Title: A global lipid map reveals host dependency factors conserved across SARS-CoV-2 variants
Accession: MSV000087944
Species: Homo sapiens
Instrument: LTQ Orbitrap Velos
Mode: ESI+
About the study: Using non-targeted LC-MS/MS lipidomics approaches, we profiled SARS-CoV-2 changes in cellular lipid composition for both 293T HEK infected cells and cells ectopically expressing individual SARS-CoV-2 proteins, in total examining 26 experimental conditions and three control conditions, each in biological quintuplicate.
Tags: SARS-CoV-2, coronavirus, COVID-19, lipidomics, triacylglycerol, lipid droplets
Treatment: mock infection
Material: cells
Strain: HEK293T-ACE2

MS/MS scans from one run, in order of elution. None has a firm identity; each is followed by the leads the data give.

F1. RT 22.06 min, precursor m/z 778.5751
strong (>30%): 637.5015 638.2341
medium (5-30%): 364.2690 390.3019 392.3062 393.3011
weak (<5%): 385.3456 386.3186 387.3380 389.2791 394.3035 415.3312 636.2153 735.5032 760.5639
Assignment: Best ion formula, uncertain: C45H81NO7P+. A better scan would help confirm this.

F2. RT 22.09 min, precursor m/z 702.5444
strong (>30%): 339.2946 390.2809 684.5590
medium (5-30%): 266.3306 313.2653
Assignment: Best ion formula, uncertain: C39H77NO7P+. A better scan would help confirm this. Some main peaks are unassigned, so the spectrum may be mixed.

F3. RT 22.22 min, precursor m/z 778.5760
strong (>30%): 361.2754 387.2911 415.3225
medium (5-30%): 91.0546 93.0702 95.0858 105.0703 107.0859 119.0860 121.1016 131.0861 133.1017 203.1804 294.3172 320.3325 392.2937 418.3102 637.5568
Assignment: Neutral losses: C2H8NO4P to 637.5568. A weak lead: PE O-40:6, C45H80NO7P, [M+H]+.

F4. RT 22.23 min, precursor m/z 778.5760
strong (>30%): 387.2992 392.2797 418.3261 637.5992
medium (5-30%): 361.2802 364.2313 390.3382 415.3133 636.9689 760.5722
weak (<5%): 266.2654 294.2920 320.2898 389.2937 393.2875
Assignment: Ion formula C45H81NO7P+; adduct and structure open. Class: Glycerophospholipids. A better scan would help confirm this.

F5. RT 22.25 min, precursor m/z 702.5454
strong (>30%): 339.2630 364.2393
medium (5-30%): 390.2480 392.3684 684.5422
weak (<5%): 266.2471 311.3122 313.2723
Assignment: Best ion formula, uncertain: C39H77NO7P+. Class: Glycerophospholipids. A better scan would help confirm this.

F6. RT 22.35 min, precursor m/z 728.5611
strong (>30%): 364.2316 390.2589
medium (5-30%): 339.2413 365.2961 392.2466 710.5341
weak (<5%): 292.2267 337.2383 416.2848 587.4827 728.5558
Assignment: Best ion formula, uncertain: C41H79NO7P+.

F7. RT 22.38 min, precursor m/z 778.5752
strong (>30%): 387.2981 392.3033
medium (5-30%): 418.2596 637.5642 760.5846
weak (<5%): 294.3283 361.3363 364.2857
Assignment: Best ion formula, uncertain: C45H81NO7P+. A better scan would help confirm this.

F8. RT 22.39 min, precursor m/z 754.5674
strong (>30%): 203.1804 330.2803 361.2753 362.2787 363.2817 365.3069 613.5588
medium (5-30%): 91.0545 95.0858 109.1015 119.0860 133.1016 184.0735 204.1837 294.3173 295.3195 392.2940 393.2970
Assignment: By mass alone: 133.1016 C10H13+, 119.0860 C9H11+, 95.0858 C7H11+.
